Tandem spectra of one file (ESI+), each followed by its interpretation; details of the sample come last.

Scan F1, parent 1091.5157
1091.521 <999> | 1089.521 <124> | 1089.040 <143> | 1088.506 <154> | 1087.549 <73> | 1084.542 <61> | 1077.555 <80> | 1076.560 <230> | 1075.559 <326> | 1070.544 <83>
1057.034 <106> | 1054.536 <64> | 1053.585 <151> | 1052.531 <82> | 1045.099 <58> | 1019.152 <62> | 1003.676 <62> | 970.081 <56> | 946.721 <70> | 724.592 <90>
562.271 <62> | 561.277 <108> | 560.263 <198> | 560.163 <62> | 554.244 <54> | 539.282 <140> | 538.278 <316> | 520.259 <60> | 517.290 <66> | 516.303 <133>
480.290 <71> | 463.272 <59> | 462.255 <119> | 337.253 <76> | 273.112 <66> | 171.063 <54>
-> Ion formula probably C52H89KN2NaO14S2+. Another ion of the same compound would help confirm this. Some main peaks are unassigned, so the spectrum may be mixed. tR 279 s.

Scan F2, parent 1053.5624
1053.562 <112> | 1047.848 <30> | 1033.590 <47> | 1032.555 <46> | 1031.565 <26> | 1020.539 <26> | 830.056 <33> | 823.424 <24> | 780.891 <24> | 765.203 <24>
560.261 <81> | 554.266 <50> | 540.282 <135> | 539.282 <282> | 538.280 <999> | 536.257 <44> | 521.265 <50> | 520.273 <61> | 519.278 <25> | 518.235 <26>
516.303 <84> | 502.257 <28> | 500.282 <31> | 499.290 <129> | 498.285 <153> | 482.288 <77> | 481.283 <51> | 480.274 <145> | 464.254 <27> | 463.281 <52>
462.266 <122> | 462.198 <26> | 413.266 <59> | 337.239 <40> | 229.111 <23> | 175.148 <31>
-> The ion is C52H90N2NaO14S2+. Some main peaks are unassigned, so the spectrum may be mixed. tR 280 s.

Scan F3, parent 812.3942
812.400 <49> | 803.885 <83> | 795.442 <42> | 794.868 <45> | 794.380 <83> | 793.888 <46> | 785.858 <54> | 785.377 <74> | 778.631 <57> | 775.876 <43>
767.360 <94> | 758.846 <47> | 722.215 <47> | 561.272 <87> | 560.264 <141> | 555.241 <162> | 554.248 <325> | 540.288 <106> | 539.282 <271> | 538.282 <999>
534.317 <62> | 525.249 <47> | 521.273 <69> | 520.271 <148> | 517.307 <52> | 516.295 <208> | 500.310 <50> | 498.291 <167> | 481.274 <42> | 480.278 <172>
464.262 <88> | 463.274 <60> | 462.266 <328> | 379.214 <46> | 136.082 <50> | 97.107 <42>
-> Ion formula probably C40H62NO16+. This scan alone may not settle the call. tR 280 s.
Fragment ions: 379.214 = C21H31O6+ | 462.266 = C26H38O7+• | 498.291 = C22H44NO11+ | 500.310 = C22H46NO11+ | 516.295 = C29H42NO7+ | 538.282 = C28H42O10+• | 539.282 = C28H43O10+ | 554.248 = C23H40NO14+ | 555.241 = C27H39O12+ | 560.264 = C30H40O10+• | 812.400 = C40H62NO16+ precursor

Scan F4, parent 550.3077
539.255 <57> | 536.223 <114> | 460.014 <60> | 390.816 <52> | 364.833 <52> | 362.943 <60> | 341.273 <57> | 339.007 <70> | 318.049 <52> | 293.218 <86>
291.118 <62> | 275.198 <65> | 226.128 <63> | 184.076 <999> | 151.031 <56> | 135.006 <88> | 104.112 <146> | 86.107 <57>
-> Ion C26H49NO9P+, likely [M+H]+ of C26H48NO9P; structure open. This scan alone may not settle the call. tR 308 s.
Fragment ions: 226.128 = C8H20NO6+

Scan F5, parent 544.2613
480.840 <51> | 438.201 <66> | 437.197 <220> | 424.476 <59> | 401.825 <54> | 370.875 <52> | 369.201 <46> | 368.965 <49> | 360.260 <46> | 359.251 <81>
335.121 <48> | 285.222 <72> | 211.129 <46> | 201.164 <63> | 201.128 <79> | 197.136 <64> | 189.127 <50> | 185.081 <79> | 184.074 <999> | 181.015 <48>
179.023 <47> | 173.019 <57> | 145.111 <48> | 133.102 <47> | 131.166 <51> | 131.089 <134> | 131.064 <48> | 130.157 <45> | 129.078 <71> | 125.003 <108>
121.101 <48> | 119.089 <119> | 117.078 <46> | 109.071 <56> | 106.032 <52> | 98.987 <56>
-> A weak lead: LPS 20:5, C26H42NO9P, [M+H]+. This scan alone may not settle the call. tR 363 s.
Fragment ions: 121.101 = C9H13+ | 133.102 = C10H13+ | 189.127 = C13H17O+ | 201.128 = C14H17O+ | 201.164 = C15H21+ | 285.222 = C20H29O+

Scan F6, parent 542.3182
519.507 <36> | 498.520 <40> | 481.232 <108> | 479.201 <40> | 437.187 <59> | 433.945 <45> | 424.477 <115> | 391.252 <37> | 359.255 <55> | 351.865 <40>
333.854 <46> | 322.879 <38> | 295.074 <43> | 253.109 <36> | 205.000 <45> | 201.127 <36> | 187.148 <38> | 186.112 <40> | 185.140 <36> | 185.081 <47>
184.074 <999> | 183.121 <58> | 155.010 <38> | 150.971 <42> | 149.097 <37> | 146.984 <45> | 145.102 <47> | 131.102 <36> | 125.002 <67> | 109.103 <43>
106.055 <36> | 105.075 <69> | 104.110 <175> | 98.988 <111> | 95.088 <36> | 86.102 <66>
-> A weak lead: LPC 20:5, C28H48NO7P, [M+H]+. tR 369 s.
Fragment ions: 145.102 = C11H13+ | 146.984 = C4H4O4P+ | 185.081 = C9H13O4+

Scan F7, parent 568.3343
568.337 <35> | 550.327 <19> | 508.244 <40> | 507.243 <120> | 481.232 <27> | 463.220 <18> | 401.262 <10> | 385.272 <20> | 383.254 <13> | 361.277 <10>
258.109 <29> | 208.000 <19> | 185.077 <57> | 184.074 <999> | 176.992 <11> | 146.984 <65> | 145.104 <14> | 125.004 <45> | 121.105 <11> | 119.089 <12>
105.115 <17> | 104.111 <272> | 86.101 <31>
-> Likely the lipid LPC 22:6 (C30H50NO7P, [M+H]+). tR 385 s.
Fragment ions: 146.984 = C4H4O4P+ | 568.337 = C30H51NO7P+ precursor

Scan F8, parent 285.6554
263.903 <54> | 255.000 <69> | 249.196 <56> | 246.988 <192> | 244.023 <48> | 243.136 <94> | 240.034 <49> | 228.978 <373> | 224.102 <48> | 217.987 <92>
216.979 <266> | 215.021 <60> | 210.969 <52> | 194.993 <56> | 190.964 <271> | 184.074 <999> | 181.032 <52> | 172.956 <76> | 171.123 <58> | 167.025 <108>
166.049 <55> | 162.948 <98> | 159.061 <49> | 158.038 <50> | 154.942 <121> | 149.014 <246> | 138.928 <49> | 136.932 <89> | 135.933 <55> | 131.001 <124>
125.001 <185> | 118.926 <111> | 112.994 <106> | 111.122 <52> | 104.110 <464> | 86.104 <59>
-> Likely inorganic or metal-containing ion. This scan alone may not settle the call. tR 397 s.

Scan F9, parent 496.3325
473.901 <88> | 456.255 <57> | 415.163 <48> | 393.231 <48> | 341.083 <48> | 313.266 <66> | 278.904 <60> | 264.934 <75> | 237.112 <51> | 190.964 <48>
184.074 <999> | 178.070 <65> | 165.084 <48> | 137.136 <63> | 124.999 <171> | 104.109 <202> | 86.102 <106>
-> The ion is C24H51NO7P+. Class: Glycerophospholipids. This scan alone may not settle the call. tR 429 s.
Fragment ions: 124.999 = C2H6O4P+ | 237.112 = C13H17O4+

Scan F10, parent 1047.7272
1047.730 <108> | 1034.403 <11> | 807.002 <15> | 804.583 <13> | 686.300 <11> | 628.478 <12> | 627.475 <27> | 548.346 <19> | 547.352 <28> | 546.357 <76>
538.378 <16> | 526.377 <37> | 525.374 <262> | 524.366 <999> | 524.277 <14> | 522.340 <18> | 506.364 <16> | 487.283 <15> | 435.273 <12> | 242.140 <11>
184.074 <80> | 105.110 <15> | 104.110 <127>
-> The ion is C52H109N2O14P2+. Some main peaks are unassigned, so the spectrum may be mixed. tR 434 s.

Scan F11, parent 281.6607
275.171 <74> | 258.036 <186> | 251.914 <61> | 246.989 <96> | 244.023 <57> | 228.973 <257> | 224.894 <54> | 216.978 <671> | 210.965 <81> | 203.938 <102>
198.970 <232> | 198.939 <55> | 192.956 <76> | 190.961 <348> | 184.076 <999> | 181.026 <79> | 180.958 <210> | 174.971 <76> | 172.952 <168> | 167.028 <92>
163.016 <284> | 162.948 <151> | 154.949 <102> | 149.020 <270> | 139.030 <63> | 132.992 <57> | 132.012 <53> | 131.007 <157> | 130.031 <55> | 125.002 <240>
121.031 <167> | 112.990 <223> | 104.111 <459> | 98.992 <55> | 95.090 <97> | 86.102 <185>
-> Likely inorganic or metal-containing ion. This scan alone may not settle the call. tR 435 s.

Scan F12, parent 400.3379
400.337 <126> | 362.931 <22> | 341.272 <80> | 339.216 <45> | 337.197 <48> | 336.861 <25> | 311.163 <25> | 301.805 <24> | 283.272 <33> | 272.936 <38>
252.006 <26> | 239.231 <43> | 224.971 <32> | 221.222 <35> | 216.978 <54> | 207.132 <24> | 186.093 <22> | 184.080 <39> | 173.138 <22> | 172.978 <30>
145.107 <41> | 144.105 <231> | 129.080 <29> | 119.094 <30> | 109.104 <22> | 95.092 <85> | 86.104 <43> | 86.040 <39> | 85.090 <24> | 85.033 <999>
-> The ion is C23H46NO4+. This scan alone may not settle the call. Some main peaks are unassigned, so the spectrum may be mixed. tR 449 s.

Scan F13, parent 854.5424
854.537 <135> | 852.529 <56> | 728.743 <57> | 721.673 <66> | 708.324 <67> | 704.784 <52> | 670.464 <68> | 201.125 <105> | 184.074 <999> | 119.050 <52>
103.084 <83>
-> Ion formula probably C46H81NO11P+. This scan alone may not settle the call. tR 488 s.
Fragment ions: 119.050 = C8H7O+

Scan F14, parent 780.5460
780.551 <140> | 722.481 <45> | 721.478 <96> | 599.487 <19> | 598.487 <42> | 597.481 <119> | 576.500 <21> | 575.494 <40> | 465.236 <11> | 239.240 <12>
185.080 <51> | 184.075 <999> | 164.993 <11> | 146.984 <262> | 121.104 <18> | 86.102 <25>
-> Ion formula probably C42H80NNaO8P+. Class: Glycerophospholipids. tR 498 s.
Fragment ions: 146.984 = C4H4O4P+ | 721.478 = C39H71NaO8P+ loss of C3H9N | 780.551 = C42H80NNaO8P+ precursor

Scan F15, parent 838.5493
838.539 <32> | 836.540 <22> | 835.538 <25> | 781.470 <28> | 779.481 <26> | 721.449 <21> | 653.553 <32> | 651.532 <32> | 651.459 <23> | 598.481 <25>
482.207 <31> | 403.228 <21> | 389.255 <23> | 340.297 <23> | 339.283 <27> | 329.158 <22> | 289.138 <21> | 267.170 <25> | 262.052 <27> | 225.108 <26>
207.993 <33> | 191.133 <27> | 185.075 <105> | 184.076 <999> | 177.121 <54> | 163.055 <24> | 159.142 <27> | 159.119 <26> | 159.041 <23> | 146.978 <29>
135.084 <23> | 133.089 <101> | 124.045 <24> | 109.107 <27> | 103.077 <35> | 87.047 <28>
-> Ion formula probably C46H81NO10P+. tR 529 s.

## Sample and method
Organism or sample type: Mus musculus
Mass spectrometer: maXis 4G
Study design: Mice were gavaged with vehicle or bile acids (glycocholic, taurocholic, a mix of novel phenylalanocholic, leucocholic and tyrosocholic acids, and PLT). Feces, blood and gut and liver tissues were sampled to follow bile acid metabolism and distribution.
Treatment: PLT bile acid gavage
Material: blood
Extract: methanol-water (7:3)
Study: Bile acids gavage experiment
Tags: bile acids, mice
